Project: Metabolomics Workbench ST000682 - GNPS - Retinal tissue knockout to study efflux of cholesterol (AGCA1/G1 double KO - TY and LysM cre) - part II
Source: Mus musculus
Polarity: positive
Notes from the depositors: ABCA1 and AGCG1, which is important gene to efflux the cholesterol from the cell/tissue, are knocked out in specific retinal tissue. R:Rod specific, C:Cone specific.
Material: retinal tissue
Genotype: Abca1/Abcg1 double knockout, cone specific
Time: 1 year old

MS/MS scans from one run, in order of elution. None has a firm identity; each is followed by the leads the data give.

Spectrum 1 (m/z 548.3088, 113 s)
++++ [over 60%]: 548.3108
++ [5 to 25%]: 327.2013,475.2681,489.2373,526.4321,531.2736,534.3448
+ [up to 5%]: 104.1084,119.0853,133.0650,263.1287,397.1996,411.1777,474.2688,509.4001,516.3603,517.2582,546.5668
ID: Precursor loses C3H9N to 489.2373. By mass alone: 119.0853 C9H11+.

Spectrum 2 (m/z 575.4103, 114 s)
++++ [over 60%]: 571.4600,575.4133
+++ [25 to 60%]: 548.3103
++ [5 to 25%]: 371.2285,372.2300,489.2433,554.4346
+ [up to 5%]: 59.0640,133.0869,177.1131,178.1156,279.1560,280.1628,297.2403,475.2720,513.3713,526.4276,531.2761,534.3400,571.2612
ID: Best ion formula, uncertain: C29H60NaO9+. This ion alone may not settle the call. Some main peaks are unassigned, so the spectrum may be mixed.

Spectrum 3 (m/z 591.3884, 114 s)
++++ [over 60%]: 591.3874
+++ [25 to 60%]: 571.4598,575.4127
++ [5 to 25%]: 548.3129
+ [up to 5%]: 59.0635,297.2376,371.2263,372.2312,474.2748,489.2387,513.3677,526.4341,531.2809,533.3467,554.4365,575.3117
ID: Best ion formula, uncertain: C29H60KO9+. This ion alone may not settle the call.

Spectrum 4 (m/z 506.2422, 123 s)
++++ [over 60%]: 377.0916 [C15H23O7P2+],433.1539 [C19H31O7P2+ (loss of C4H11N)],489.2161 [C23H39O7P2+ (loss of NH3)]
+++ [25 to 60%]: 321.0289 [C11H15O7P2+]
++ [5 to 25%]: 147.0207 [C5H8O3P+],335.1775 [C19H28O3P+],506.2432 [C23H42NO7P2+ precursor]
+ [up to 5%]: 165.0309,175.0154,215.1433,223.0507,241.0626,271.2050,279.1144 [C15H20O3P+]
ID: Ion C23H42NO7P2+, likely [M+NH4]+ of C23H38O7P2; structure open. Estimated probability 0.81.
Candidates for C23H38O7P2 [M+NH4]+, with the chance of each: CC(C)(C)c1cc(C(C)(C)C)c(OP2OCC3(CO2)COP(=O)(O)OC3)c(C(C)(C)C)c1 (in silico) (0.18); not listed (0.82)

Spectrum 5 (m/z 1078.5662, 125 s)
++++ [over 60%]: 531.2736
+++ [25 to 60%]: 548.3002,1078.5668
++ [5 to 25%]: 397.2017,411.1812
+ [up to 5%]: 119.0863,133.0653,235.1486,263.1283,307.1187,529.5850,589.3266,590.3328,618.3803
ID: Best ion formula, uncertain: C66H80NO12+. This ion alone may not settle the call. Some main peaks are unassigned, so the spectrum may be mixed.

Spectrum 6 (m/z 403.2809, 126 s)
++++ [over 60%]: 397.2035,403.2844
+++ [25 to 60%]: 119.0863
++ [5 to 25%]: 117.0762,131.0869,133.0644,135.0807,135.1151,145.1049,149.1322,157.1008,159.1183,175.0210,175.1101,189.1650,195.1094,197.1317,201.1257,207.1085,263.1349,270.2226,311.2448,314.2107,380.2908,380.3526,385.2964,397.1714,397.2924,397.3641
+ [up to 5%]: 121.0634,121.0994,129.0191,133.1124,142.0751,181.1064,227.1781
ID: By mass alone: 157.1008 C12H13+, 149.1322 C11H17+, 135.0807 C9H11O+, 129.0191 C5H5O4+, 119.0863 C9H11+.

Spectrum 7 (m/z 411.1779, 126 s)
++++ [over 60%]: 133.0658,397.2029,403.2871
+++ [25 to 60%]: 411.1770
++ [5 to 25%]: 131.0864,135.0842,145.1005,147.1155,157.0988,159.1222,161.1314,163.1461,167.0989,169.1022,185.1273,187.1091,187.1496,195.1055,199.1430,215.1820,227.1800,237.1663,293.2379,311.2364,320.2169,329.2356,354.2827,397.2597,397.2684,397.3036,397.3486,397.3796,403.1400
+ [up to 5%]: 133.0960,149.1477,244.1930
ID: Best ion formula, uncertain: C22H28NaO6+. Some main peaks are unassigned, so the spectrum may be mixed.

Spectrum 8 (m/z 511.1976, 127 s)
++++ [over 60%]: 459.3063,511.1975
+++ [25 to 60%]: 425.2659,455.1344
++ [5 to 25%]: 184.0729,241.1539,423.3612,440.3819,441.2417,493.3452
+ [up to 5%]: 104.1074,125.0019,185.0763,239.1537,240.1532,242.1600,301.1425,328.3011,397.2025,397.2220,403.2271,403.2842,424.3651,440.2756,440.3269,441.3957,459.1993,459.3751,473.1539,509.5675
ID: Best ion formula, uncertain: C23H38NaO7P2+. This ion alone may not settle the call.

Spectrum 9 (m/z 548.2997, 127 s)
++++ [over 60%]: 531.2729 [C33H39O6+ (loss of NH3)]
+++ [25 to 60%]: 119.0858 [C9H11+],263.1280 [C15H19O4+],397.2009 [C24H29O5+]
++ [5 to 25%]: 133.0649 [C9H9O+],235.1482 [C18H19+],243.1016 [C15H15O3+],307.1178 [C16H19O6+],411.1801 [C24H27O6+],548.2987 [C33H42NO6+ precursor]
+ [up to 5%]: 111.0444,117.0701,129.0547,135.0806,157.1014,199.1115,217.1223,237.1632,247.1331,253.1593,261.1124,277.1072,279.1231,295.1149,529.5857,532.6019,532.7812,533.1307
ID: Ion C33H42NO6+, likely [M+NH4]+ of C33H38O6; structure open. Estimated probability 0.89.

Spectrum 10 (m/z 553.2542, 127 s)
++++ [over 60%]: 553.2557 [C33H38NaO6+ precursor]
+++ [25 to 60%]: 531.2738
++ [5 to 25%]: 119.0859 [C9H11+],263.1279 [C15H19O4+]
+ [up to 5%]: 117.0710,129.0548,133.0648 [C9H9O+],135.0814 [C9H11O+],199.1122,235.1499,243.1029,261.1143,307.1183 [C16H19O6+],397.1989 [C22H30NaO5+],411.1810 [C24H27O6+],419.1803,455.1381,456.1392,512.1985,548.3018,551.4929
ID: Ion C33H38NaO6+, likely [M+Na]+ of C33H38O6; structure open. This ion alone may not settle the call. Estimated probability 0.83.

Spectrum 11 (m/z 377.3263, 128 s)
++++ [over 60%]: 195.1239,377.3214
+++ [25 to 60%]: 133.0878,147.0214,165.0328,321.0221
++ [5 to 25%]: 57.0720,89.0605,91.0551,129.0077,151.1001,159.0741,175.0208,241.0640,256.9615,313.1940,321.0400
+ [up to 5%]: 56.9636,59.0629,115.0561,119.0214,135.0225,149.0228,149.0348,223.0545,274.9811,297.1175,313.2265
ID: Ion C21H45O5+, likely [M+H]+ of C21H44O5; structure open.

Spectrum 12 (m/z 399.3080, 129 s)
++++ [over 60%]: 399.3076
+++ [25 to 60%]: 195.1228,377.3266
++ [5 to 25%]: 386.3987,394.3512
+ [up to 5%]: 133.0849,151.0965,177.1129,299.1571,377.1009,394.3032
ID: The ion is C21H44NaO5+. This ion alone may not settle the call.

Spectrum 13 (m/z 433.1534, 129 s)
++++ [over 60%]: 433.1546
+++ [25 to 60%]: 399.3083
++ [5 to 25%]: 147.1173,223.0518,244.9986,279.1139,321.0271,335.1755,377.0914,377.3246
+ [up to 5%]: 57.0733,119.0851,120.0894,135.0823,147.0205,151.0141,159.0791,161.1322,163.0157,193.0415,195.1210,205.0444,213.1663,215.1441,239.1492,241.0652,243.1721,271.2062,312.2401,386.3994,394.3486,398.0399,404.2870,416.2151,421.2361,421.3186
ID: Precursor loses C4H8 to 377.0914, H3PO4 to 335.1755. By mass alone: 147.1173 C11H15+.

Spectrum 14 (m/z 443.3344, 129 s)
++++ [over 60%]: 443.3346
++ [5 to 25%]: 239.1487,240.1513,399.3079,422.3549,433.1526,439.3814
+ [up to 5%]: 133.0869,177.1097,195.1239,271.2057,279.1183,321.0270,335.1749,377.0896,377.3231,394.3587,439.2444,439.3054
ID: The ion is C23H48NaO6+. This ion alone may not settle the call.

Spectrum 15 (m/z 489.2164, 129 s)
++++ [over 60%]: 443.3349
+++ [25 to 60%]: 377.0914 [C15H23O7P2+],433.1542 [C19H31O7P2+ (loss of C4H8)],489.2169 [C23H39O7P2+ precursor]
++ [5 to 25%]: 147.0204 [C5H8O3P+],321.0296 [C11H15O7P2+],422.3555,439.3839
+ [up to 5%]: 165.0324,175.0156,239.1506,240.1517,241.0652,399.3062
ID: Best ion formula, uncertain: C23H39O7P2+. This ion alone may not settle the call. Estimated probability 0.61.

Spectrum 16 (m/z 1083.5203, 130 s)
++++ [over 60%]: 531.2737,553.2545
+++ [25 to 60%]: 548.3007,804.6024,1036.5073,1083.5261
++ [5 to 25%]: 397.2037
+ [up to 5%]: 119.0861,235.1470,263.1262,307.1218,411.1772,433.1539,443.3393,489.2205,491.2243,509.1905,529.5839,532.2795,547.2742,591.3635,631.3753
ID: Best ion formula, uncertain: C66H76NaO12+. This ion alone may not settle the call. Some main peaks are unassigned, so the spectrum may be mixed.
